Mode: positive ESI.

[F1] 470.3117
83.0493 157 C5H7O+
109.1013 168 C8H13+
157.1014 169 C12H13+
183.1171 152 C14H15+
195.1170 181 C15H15+
213.1276 156 C15H17O+
241.1225 162 C16H17O2+
251.1796 245 C19H23+
253.1588 296 C18H21O+
269.1899 329
279.1743 283
297.1848 999
311.2003 174
329.2112 326
Tentative composition C25H44NO7+. RT 622 s.

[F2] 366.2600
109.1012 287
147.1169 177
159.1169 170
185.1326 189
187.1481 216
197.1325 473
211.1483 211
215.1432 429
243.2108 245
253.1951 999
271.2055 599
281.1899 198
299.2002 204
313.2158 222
By mass alone: 159.1169 C12H15+, 147.1169 C11H15+, 109.1012 C8H13+. No formula scored well. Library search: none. RT 630 s.

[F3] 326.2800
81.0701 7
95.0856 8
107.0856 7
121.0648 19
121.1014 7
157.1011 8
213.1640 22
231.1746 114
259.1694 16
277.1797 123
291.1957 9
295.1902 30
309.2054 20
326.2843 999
By mass alone: 121.1014 C9H13+, 121.0648 C8H9O+, 107.0856 C8H11+, 95.0856 C7H11+, 81.0701 C6H9+. No formula scored well. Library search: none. RT 608 s.

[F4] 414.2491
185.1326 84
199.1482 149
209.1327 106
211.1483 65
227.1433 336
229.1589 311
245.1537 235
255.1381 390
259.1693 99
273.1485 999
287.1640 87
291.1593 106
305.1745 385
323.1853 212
Ion C21H36NO7+, likely [M+NH4]+ of C21H32O7; structure open. Much of the strong signal is not assigned to this ion. RT 587 s.

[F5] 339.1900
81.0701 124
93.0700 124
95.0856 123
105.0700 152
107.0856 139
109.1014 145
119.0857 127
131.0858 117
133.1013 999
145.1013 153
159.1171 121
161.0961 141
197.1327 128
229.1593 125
By mass alone: 159.1171 C12H15+, 133.1013 C10H13+, 119.0857 C9H11+, 109.1014 C8H13+, 107.0856 C8H11+, 105.0700 C8H9+, 95.0856 C7H11+, 93.0700 C7H9+, 81.0701 C6H9+. No formula scored well. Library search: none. RT 607 s.

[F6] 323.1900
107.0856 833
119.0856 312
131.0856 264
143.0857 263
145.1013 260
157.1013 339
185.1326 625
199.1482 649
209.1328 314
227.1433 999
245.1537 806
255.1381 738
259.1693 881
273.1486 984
By mass alone: 157.1013 C12H13+, 143.0857 C11H11+, 119.0856 C9H11+, 107.0856 C8H11+. No formula scored well. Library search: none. RT 590 s.

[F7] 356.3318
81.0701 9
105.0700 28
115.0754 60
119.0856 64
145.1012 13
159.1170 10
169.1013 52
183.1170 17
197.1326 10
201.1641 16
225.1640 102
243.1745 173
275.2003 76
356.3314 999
By mass alone: 159.1170 C12H15+, 119.0856 C9H11+, 115.0754 C6H11O2+, 105.0700 C8H9+, 81.0701 C6H9+. No formula scored well. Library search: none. RT 633 s.

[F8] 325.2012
111.0441 56 C6H7O2+
153.0547 88 C8H9O3+
181.0496 49 C9H9O4+
191.1068 58 C12H15O2+
209.1174 999 C12H17O3+
237.1123 939 C13H17O4+ loss of C5H12O
269.1383 198 C14H21O5+ loss of C4H8
293.1745 85 C17H25O4+ loss of CH4O
325.2019 50 precursor
Ion C18H29O5+, likely [M+H]+ of C18H28O5; structure open. RT 605 s.

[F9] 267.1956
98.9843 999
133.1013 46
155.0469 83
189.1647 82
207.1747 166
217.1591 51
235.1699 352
Ion formula C16H27O3+; adduct and structure open. Another ion of the same compound would help confirm this. Much of the strong signal is not assigned to this ion. RT 613 s.

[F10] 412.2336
115.0755 500 C6H11O2+
183.1171 244 C14H15+
189.0912 125 C12H13O2+
197.1327 490 C15H17+
215.1434 255 C15H19O+
225.1278 543 C16H17O+
227.1434 169
243.1382 999
253.1225 303
257.1538 289
271.1331 722
275.1642 231 C17H23O3+
285.1491 168 C18H21O3+
303.1591 327 C18H23O4+
Ion C21H34NO7+, likely [M+NH4]+ of C21H30O7; structure open. RT 593 s.

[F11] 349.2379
85.0650 820 C5H9O+
105.0700 477 C8H9+
109.1013 690 C8H13+
119.0857 531 C9H11+
131.0856 481
145.1013 541
157.1014 550 C12H13+
173.1327 528 C13H17+
175.0755 729 C11H11O2+
197.1327 621
215.1433 743 C15H19O+
243.1381 934
261.1487 999 C16H21O3+ loss of C5H12O
317.2106 551 C20H29O3+ loss of CH4O
Tentative composition C21H33O4+. RT 607 s.

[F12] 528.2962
99.0805 250 C6H11O+
109.1013 314 C8H13+
111.0441 239 C6H7O2+
157.1014 271 C12H13+
183.1170 273 C14H15+
185.0963 952 C13H13O+
195.1170 238 C15H15+
202.1075 999 C9H16NO4+
239.1796 267 C18H23+
251.1797 272 C19H23+
267.1744 361 C19H23O+
277.1588 245 C20H21O+
436.2486 818 C27H34NO4+ loss of C3H8O3
528.2943 277 precursor
Tentative composition C30H42NO7+. RT 636 s.

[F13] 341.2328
105.0699 487 C8H9+
133.1012 582 C10H13+
143.0856 470 C11H11+
155.0856 497 C12H11+
157.1013 549 C12H13+
169.1012 512 C13H13+
183.1170 514 C14H15+
193.1226 490 C12H17O2+
197.1325 706
211.1484 638 C16H19+
253.1428 438 C14H21O4+ loss of C5H12O
253.1951 548
281.1898 999
281.2126 421
Ion C19H33O5+, likely [M+H]+ of C19H32O5; structure open. This scan alone may not settle the call. RT 635 s.

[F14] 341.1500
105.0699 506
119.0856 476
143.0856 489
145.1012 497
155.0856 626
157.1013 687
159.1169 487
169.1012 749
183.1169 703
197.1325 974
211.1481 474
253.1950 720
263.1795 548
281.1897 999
By mass alone: 169.1012 C13H13+, 159.1169 C12H15+, 157.1013 C12H13+, 155.0856 C12H11+, 143.0856 C11H11+, 119.0856 C9H11+, 105.0699 C8H9+. No formula scored well. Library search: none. RT 604 s.

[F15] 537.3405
153.0525 108 C6H10NaO3+
193.0839 76 C9H14NaO3+
323.1468 999 C15H24NaO6+
537.3416 735 precursor
Ion C28H50NaO8+, likely [M+Na]+ of C28H50O8; structure open. RT 624 s.

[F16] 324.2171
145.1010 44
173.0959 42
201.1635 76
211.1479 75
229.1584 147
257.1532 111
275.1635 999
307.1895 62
Ion C18H30NO4+, likely [M+NH4]+ of C18H26O4; structure open. RT 606 s.

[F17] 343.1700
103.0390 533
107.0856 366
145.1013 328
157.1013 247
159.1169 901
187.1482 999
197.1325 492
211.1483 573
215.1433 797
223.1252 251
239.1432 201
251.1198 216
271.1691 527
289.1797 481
Candidate ion formulas, none certain: C24H23O2+ (79% of fragment height). Under C24H23O2+: peaks explained: 239.1432 C17H19O+, 211.1483 C16H19+, 197.1325 C15H17+, 159.1169 C12H15+, 157.1013 C12H13+, 107.0856 C8H11+. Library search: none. RT 599 s.

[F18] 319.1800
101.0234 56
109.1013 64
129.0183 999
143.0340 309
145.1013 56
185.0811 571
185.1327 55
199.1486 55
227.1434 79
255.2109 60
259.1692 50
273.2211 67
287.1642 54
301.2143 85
By mass alone: 109.1013 C8H13+, 101.0234 C4H5O3+. No formula scored well. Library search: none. RT 616 s.

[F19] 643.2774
162.0915 73 C10H12NO+
190.0864 459 C11H12NO2+
213.0663 47 C12H9N2O2+
301.1545 75 C17H21N2O3+
307.1312 54
317.1527 63
320.1393 138 C19H18N3O2+
362.1507 64 C21H20N3O3+
376.1660 341 C22H22N3O3+
394.1766 471 C22H24N3O4+
404.1609 182 C23H22N3O4+
422.1715 579 C23H24N3O5+
454.1977 999 C24H28N3O6+
643.2750 132 precursor
Ion C35H39N4O8+, likely [M+H]+ of C35H38N4O8; structure open. Likely class: Tetrapyrroles and derivatives. RT 593 s.

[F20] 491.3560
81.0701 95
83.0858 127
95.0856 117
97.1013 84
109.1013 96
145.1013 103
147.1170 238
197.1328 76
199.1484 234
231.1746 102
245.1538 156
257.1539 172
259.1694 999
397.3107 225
By mass alone: 147.1170 C11H15+, 109.1013 C8H13+, 97.1013 C7H13+, 95.0856 C7H11+, 83.0858 C6H11+, 81.0701 C6H9+. Candidate ion formulas, none certain: C30H51O3S+ (100% of fragment height). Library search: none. RT 612 s.

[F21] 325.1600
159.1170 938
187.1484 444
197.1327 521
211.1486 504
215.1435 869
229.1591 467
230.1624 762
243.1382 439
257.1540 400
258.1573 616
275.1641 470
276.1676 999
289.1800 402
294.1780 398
By mass alone: 159.1170 C12H15+. No formula scored well. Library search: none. RT 600 s.

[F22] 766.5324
85.1014 197 C6H13+
87.0442 284 C4H7O2+
89.0599 999 C4H9O2+
121.0650 149 C8H9O+
131.0705 101 C6H11O3+
133.0860 652 C6H13O3+
135.0805 68 C9H11O+
147.0806 133 C10H11O+
149.0963 107 C10H13O+
165.0910 76 C10H13O2+
175.0970 67 C8H15O4+
177.1127 167 C8H17O4+
247.2059 239 C17H27O+
291.2319 316 C19H31O2+
Tentatively CCCCCCCCCc1ccc(OCCOCCOCCOCCOCCOCCOCCOCCOCCOCCOCCOCCO)cc1 or a related isomer (C39H72O13, [M+NH4]+). RT 636 s.
Ranked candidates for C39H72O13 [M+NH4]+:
CCCCCCCCCc1ccc(OCCOCCOCCOCCOCCOCCOCCOCCOCCOCCOCCOCCO)cc1 (0.33)
CCCCCCC(C)(C)c1ccc(OCCOCCOCCOCCOCCOCCOCCOCCOCCOCCOCCOCCO)cc1 (0.04)
none of these (0.63)

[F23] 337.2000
81.0701 337 C6H9+
143.0858 273 C11H11+
145.1013 256
157.1014 272 C12H13+
185.1328 340 C14H17+
199.1485 524 C15H19+
209.1329 284 C16H17+
217.1591 278 C15H21O+
227.1434 999 C16H19O+
245.1539 946 C16H21O2+ loss of C3H8O3
255.1382 570 C17H19O2+ loss of C2H10O3
273.1486 909 C17H21O3+ loss of C2H8O2
287.1642 300 C18H23O3+ loss of CH6O2
305.1745 383 C18H25O4+ loss of CH4O
Ion C19H29O5+, likely [M+H]+ of C19H28O5; structure open. RT 600 s.

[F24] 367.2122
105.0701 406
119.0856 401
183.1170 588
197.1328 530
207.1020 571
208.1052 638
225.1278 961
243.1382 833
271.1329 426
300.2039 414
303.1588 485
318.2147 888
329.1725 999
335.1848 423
Mass differences fit CH4O to 335.1848. By mass alone: 119.0856 C9H11+, 105.0701 C8H9+. No formula scored well. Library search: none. RT 588 s.

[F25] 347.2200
81.0701 330 C6H9+
107.0856 380 C8H11+
109.1013 757 C8H13+
119.0856 331 C9H11+
129.0184 999 C5H5O4+
145.1014 358
157.1013 333 C12H13+
159.1170 371 C12H15+
185.0813 400 C9H13O4+
269.1899 432 C19H25O+ loss of H7NaO3
287.2003 377 C19H27O2+ loss of H5NaO2
297.1845 364
315.1955 547
347.2208 585 precursor
Tentative composition C19H32NaO4+. Another ion of the same compound would help confirm this. RT 636 s.

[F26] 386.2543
115.0755 165 C6H11O2+
209.1326 146 C16H17+
211.1483 171 C16H19+
227.1433 375
229.1589 999
245.1536 185
259.1693 161 C17H23O2+
261.1850 562 C17H25O2+
273.1485 365 C17H21O3+
277.1798 141 C17H25O3+
287.1642 140 C18H23O3+ loss of C2H13NO3
291.1950 162 C18H27O3+ loss of C2H9NO3
305.1746 238 C18H25O4+ loss of C2H11NO2
337.2010 253 C19H29O5+ loss of CH7NO
Ion C20H36NO6+, likely [M+NH4]+ of C20H32O6; structure open. This scan alone may not settle the call. RT 607 s.

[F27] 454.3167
99.0805 363 C6H11O+
109.1013 659 C8H13+
143.0858 284 C11H11+
157.1015 340 C12H13+
169.1013 319 C13H13+
171.1170 530 C13H15+
183.1170 353 C14H15+
197.1327 450 C15H17+
225.1280 310 C16H17O+
253.1952 417
263.1796 299
281.1899 999
295.2050 273
313.2156 446
Ion C25H44NO6+, likely [M+NH4]+ of C25H40O6; structure open. RT 621 s.
Ranked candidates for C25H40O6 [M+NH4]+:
COC1CC2(OC)OC(OC)C3C(OC(C)=O)CC(C(C)=CCC=C(C)C)C3C2C1C (0.12)
none of these (0.88)

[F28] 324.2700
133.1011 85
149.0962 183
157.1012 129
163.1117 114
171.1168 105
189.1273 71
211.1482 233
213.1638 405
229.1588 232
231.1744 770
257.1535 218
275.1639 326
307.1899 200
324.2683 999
By mass alone: 171.1168 C13H15+, 157.1012 C12H13+, 133.1011 C10H13+. No formula scored well. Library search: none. RT 592 s.

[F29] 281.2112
95.0856 454 C7H11+
109.1013 378 C8H13+
115.0391 436 C5H7O3+
119.0856 479 C9H11+
133.1013 392 C10H13+
135.1169 353 C10H15+
147.1170 442 C11H15+
161.1327 999 C12H17+
197.1326 553 C15H17+ loss of C2H12O3
203.1798 593 C15H23+ loss of C2H6O3
231.2111 516
249.1858 808 C16H25O2+ loss of CH4O
253.1953 729
263.1797 401
Tentative composition C17H29O3+. RT 618 s.
Ranked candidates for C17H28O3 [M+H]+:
CC(=O)OC1C(C)CCC2OC23CCC(C(C)C)C1C3 (0.13)
COC(=O)CCC1C(=O)CCC2C(C)(C)CCCC12C (0.07)
CC(=O)OC1(C)CCC23CC1C(C)(C)C2CCC3(C)O (0.03)
none of these (0.77)

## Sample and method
Source given for the study: environmental samples
Acquired on: Q Exactive
Sample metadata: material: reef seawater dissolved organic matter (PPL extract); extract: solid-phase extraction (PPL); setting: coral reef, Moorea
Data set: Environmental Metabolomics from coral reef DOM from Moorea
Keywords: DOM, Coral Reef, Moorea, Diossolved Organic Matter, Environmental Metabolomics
